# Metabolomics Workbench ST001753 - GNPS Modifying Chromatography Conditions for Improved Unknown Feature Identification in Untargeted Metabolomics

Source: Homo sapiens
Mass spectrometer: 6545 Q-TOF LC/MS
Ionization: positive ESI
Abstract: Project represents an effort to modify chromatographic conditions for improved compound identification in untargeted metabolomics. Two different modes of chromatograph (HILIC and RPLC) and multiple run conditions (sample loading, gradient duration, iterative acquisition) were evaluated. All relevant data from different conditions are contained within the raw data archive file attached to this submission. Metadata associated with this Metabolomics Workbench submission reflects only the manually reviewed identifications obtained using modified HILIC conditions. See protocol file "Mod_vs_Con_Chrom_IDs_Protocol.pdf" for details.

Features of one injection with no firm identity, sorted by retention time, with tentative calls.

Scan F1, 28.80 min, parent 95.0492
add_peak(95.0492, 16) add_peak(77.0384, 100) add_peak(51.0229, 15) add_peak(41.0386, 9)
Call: [M+H]+ of C6H6O, probably Phenol, Oc1ccccc1. Confidence 0.74.
Assigned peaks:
  41.0386 C3H5+
  51.0229 C4H3+
  77.0384 C6H5+ phenyl
  95.0492 precursor
Chance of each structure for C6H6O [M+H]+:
  Phenol, Oc1ccccc1, p=0.74
  none of these, p=0.26

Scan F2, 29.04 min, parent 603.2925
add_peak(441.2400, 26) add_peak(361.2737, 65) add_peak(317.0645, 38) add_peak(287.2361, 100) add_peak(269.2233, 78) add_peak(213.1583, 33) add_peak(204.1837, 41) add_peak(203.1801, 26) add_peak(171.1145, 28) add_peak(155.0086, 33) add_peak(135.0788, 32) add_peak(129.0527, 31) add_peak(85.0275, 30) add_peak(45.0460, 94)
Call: Tentative composition C29H48O11P+. A better scan would help confirm this.

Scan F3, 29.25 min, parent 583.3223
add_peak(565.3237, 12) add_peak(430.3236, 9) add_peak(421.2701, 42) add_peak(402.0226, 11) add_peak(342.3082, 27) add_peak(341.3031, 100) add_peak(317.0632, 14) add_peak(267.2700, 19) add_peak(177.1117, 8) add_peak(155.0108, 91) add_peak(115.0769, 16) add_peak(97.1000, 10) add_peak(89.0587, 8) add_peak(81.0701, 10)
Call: Probably LPI 18:0, C27H53O12P, as [M+H-H2O]+. Confidence 0.79.
Assigned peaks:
  81.0701 C6H9+
  89.0587 C4H9O2+
  97.1000 C7H13+
  155.0108 C3H8O5P+
  177.1117 C8H17O4+
  267.2700 C18H35O+
  341.3031 C21H41O3+
  421.2701 C21H42O6P+

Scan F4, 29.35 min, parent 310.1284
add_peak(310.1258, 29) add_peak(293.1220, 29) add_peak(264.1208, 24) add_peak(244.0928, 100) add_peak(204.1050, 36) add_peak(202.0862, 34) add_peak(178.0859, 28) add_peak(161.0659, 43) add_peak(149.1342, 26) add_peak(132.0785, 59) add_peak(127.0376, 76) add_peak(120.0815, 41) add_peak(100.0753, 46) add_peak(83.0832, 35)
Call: Tentative composition C15H20NO6+. Confidence 0.83.
Assigned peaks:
  100.0753 C5H10NO+
  120.0815 C8H10N+
  127.0376 C6H7O3+
  178.0859 C10H12NO2+
  202.0862 C12H12NO2+
  244.0928 C11H16O6+•
  264.1208 C14H18NO4+
  310.1258 precursor

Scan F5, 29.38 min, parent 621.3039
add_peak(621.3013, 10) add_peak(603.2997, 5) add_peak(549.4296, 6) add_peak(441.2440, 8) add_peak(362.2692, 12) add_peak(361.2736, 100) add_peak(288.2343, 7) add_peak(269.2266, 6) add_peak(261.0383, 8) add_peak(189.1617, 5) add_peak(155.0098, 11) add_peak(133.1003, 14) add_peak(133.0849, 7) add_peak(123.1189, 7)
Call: Probably LPI 20:4, C29H49O12P, as [M+H]+. Confidence 0.75.
Assigned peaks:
  133.0849 C6H13O3+
  133.1003 C10H13+
  155.0098 C3H8O5P+
  269.2266 C20H29+
  361.2736 C23H37O3+
  621.3013 precursor

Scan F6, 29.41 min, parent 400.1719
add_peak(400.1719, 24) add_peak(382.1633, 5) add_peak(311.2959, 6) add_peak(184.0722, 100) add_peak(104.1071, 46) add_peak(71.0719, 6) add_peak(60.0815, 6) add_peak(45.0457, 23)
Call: Tentatively the lipid LPC 7:1;O2 (C15H30NO9P, [M+H]+). Confidence 0.67.
Assigned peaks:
  60.0815 C3H10N+
  104.1071 C5H14NO+
  184.0722 C5H15NO4P+
  382.1633 C15H29NO8P+
  400.1719 precursor

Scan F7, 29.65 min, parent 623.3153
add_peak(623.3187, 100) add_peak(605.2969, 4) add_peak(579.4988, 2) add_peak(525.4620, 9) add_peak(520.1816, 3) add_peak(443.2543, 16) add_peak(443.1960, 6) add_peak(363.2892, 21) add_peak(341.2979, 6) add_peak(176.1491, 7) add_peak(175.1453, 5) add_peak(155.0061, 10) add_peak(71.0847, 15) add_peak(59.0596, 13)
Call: Tentatively the lipid LPI 18:0 (C27H53O12P, [M+Na]+). This ion alone may not settle the call. Confidence 0.69.
Assigned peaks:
  71.0847 C5H11+
  443.2543 C21H41NaO6P+
  623.3187 precursor

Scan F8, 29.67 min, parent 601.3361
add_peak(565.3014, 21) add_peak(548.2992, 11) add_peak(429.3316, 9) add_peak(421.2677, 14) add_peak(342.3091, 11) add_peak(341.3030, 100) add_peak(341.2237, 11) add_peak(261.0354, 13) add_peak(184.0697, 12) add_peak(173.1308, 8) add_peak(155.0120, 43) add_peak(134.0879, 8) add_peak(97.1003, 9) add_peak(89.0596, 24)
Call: Probably LPI 18:0, C27H53O12P, as [M+H]+. Confidence 0.75.
Assigned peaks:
  89.0596 C4H9O2+
  97.1003 C7H13+
  261.0354 C6H14O9P+
  341.3030 C21H41O3+

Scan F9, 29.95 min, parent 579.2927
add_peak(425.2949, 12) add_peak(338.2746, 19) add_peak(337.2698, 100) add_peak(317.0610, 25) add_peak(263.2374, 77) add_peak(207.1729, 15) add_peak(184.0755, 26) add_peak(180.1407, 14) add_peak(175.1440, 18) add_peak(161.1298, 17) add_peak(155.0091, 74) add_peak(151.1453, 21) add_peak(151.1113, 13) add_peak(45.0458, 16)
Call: Tentative composition C27H48O11P+. A better scan would help confirm this.

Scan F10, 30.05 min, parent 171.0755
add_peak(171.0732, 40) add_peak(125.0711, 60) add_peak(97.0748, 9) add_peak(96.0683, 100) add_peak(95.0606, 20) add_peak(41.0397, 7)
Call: [M+H]+ of C7H10N2O3; a weak lead is 1-methyl-5-imidazolelactic acid, Cn1cncc1CC(O)C(=O)O or something close to it. Confidence 0.51.
Assigned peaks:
  41.0397 C3H5+
  95.0606 C5H7N2+
  97.0748 C5H9N2+
  125.0711 C6H9N2O+
Chance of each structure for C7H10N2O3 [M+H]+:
  1-methyl-5-imidazolelactic acid, Cn1cncc1CC(O)C(=O)O, p=0.45
  2-hydroxy-3-(1-methylimidazol-4-yl)propanoic acid, Cn1cnc(CC(O)C(=O)O)c1, p=0.07
  none of these, p=0.48

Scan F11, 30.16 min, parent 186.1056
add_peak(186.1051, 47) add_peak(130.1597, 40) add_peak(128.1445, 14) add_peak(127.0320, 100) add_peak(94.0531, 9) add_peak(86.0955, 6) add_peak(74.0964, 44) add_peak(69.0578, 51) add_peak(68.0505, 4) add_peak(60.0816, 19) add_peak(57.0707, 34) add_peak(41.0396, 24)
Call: Tentative composition C8H16N3S+. Confidence 0.57.
Assigned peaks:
  41.0396 C3H5+
  57.0707 C4H9+
  60.0816 C3H10N+
  68.0505 C4H6N+
  74.0964 C4H12N+
  86.0955 C5H12N+
  127.0320 C5H7N2S+
  186.1051 precursor
Chance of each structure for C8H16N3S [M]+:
  C[N+](C)(C)CCc1c[nH]c(=S)[nH]1, p=0.19
  C[N+](C)(C)CCn1cc[nH]c1=S (in silico), p=0.03
  none of these, p=0.78

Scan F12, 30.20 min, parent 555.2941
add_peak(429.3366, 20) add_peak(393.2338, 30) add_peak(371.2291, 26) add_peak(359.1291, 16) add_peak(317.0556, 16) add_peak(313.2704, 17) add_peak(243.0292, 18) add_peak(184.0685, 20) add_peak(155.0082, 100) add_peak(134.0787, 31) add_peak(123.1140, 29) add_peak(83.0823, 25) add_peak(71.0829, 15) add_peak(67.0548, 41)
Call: By mass alone: 67.0548 C5H7+. No confident formula. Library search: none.

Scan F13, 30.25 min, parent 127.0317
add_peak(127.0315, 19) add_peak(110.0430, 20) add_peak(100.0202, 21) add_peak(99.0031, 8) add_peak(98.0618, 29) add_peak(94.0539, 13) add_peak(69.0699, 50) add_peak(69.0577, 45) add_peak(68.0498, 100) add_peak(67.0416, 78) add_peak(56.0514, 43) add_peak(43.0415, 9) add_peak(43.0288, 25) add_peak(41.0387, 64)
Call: Tentative composition C5H7N2S+. Possibly formed in the source. Confidence 0.79.
Assigned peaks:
  41.0387 C3H5+
  68.0498 C4H6N+
  100.0202 C4H6NS+
  127.0315 precursor

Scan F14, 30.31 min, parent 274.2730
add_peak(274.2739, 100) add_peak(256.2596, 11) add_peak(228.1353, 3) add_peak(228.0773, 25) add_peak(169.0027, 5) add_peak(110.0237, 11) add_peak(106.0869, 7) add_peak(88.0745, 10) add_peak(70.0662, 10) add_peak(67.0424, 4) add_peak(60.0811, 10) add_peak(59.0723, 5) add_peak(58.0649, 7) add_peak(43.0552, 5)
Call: Ion formula C16H36NO2+; adduct and structure open.

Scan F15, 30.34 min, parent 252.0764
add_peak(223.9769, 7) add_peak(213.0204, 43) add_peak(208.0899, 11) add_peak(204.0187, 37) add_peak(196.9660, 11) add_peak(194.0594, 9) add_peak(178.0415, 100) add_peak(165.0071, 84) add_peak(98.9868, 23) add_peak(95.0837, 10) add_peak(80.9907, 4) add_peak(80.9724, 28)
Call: Tentative composition C9H15N3NaO2S+. This ion alone may not settle the call.

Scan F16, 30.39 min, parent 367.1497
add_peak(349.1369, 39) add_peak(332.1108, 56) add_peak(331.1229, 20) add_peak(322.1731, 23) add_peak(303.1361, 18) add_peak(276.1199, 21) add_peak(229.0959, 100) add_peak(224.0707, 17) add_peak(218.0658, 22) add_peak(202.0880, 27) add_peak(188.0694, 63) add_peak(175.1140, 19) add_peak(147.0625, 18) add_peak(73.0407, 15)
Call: Tentative composition C17H23N2O7+. Confidence 0.59.
Assigned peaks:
  73.0407 C2H5N2O+
  188.0694 C11H10NO2+
  218.0658 C8H12NO6+
  224.0707 C14H10NO2+
  229.0959 C13H13N2O2+
  303.1361 C16H19N2O4+
  332.1108 C17H18NO6+
  349.1369 C17H21N2O6+
Chance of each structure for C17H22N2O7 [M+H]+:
  Tryptophan 2-C-mannoside, NC(Cc1c(C2OC(CO)C(O)C(O)C2O)[nH]c2ccccc12)C(=O)O, p=0.07
  Cc1cc(C)c2c(CC(=O)NC3C(O)OC(CO)C(O)C3O)noc2c1, p=0.06
  O=C(O)C(Cc1c[nH]c2ccccc12)NCC(=O)C(O)C(O)C(O)CO, p=0.05
  Cc1cc2onc(CC(=O)NC3C(O)OC(CO)C(O)C3O)c2cc1C, p=0.05
  Cc1cc(C)c2onc(CC(=O)NC3C(O)OC(CO)C(O)C3O)c2c1, p=0.03
  none of these, p=0.74

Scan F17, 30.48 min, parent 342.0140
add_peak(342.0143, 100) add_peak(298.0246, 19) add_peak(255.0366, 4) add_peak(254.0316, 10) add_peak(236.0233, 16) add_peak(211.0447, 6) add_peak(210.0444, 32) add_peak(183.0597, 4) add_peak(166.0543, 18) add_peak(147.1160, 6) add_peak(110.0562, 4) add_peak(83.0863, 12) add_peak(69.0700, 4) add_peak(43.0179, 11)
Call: Neutral losses: CO2 to 298.0246. By mass alone: 83.0863 C6H11+, 69.0700 C5H9+, 43.0179 C2H3O+. No confident formula. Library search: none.

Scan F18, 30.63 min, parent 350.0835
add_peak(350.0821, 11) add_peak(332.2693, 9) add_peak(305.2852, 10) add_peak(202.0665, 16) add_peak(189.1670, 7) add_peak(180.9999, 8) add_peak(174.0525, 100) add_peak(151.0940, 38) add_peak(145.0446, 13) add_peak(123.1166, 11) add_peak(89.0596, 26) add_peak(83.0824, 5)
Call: [M+Na]+ of C14H17NO8; a weak lead is Acetaminophen glucuronide, CC(=O)Nc1ccc(OC2OC(C(=O)O)C(O)C(O)C2O)cc1 or something close to it. Confidence 0.60.
Assigned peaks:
  89.0596 C4H9O2+
  123.1166 C9H15+
  174.0525 C8H9NNaO2+
  350.0821 precursor
Chance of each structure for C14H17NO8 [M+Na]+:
  Acetaminophen glucuronide, CC(=O)Nc1ccc(OC2OC(C(=O)O)C(O)C(O)C2O)cc1, p=0.39
  none of these, p=0.61

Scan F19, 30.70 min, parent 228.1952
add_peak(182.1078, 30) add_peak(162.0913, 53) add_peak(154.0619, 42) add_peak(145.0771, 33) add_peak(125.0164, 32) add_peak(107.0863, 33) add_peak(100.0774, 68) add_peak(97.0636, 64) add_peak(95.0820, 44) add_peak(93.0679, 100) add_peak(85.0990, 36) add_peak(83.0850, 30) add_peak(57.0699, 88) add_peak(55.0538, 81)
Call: Ion formula C13H26NO2+; adduct and structure open. Much of the strong signal is not assigned to this ion.

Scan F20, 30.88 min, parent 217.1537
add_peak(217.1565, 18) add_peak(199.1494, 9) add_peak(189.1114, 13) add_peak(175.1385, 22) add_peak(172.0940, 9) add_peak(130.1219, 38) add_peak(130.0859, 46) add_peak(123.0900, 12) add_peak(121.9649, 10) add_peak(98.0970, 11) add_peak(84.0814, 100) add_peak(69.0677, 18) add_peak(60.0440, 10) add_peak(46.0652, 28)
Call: [M+H]+ of C10H20N2O3; best candidate, uncertain: N2-acetyl,N6,N6-dimethyllysine, CC(=O)NC(CCCCN(C)C)C(=O)O. Confidence 0.69.
Assigned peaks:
  46.0652 C2H8N+
  60.0440 C2H6NO+
  84.0814 C5H10N+
  98.0970 C6H12N+
  130.0859 C6H12NO2+
  130.1219 C7H16NO+
  217.1565 precursor
Chance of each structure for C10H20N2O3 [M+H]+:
  N2-acetyl,N6,N6-dimethyllysine, CC(=O)NC(CCCCN(C)C)C(=O)O, p=0.69
  none of these, p=0.31

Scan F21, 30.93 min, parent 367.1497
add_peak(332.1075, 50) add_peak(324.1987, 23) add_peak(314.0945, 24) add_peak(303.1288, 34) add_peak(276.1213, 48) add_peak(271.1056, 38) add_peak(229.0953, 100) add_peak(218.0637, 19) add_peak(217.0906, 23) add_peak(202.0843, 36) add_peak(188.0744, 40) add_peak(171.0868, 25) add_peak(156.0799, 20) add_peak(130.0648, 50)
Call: Ion C17H23N2O7+, likely [M+H]+ of C17H22N2O7; structure open. Confidence 0.81.
Assigned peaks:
  130.0648 C9H8N+
  156.0799 C11H10N+
  229.0953 C13H13N2O2+
  276.1213 C15H18NO4+
  303.1288 C13H21NO7+•

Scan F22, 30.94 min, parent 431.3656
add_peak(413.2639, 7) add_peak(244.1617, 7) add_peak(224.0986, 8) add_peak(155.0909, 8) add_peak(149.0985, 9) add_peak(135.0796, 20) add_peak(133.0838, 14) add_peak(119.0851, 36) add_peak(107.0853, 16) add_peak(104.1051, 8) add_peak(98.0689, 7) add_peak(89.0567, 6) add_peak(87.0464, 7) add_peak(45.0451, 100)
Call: By mass alone: 119.0851 C9H11+, 107.0853 C8H11+. No confident formula. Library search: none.

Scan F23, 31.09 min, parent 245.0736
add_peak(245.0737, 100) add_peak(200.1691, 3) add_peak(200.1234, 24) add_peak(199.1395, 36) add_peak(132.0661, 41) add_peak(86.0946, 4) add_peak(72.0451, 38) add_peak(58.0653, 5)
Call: By mass alone: 132.0661 C5H10NO3+, 72.0451 C3H6NO+, 58.0653 C3H8N+. No confident formula. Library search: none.

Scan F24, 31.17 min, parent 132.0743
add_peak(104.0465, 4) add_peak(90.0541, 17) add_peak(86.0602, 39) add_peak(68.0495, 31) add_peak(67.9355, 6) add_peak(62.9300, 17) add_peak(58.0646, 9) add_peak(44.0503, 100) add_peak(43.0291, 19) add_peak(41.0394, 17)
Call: By mass alone: 90.0541 C3H8NO2+, 58.0646 C3H8N+. No confident formula. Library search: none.

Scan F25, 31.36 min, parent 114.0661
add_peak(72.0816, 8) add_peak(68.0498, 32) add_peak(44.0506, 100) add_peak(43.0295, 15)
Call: [M+H-H2O]+ of C4H9N3O2; best candidate, uncertain: Creatine, CN(CC(=O)O)C(=N)N. This ion alone may not settle the call. Confidence 0.53.
Assigned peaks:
  44.0506 C2H6N+

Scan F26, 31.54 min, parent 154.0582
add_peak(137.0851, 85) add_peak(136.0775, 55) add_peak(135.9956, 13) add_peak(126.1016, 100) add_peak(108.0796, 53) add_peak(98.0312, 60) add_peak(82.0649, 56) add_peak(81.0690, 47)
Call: Ion formula C4H9N3NaO2+; adduct and structure open. This ion alone may not settle the call. Much of the strong signal is not assigned to this ion.

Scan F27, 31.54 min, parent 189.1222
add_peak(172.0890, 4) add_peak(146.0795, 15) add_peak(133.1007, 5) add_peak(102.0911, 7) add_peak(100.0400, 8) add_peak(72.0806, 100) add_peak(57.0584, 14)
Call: Ion C8H17N2O3+, likely [M+H]+ of C8H16N2O3; structure open. Confidence 0.87.
Assigned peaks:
  72.0806 C4H10N+
  100.0400 C4H6NO2+
  102.0911 C5H12NO+
Chance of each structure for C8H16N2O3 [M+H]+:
  Val-L-Ala, CC(NC(=O)C(N)C(C)C)C(=O)O, p=0.20
  Ala-Val, CC(N)C(=O)NC(C(=O)O)C(C)C, p=0.04
  NCCCCNC(=O)CC(O)C=O (in silico), p=0.03
  none of these, p=0.73

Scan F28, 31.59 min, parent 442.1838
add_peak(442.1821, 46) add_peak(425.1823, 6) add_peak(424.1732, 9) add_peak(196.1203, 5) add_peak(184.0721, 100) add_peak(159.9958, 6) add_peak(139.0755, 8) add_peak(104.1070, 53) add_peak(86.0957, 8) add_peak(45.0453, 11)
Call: Tentative composition C17H33NO10P+. Confidence 0.58.
Assigned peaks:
  86.0957 C5H12N+
  104.1070 C5H14NO+
  139.0755 C8H11O2+
  184.0721 C5H15NO4P+
  424.1732 C17H31NO9P+
  442.1821 precursor

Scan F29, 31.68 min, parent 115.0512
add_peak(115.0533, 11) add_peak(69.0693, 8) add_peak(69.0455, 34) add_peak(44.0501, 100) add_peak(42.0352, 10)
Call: Neutral losses: CH2O2 to 69.0455. By mass alone: 69.0455 C3H5N2+, 44.0501 C2H6N+. No confident formula. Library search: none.
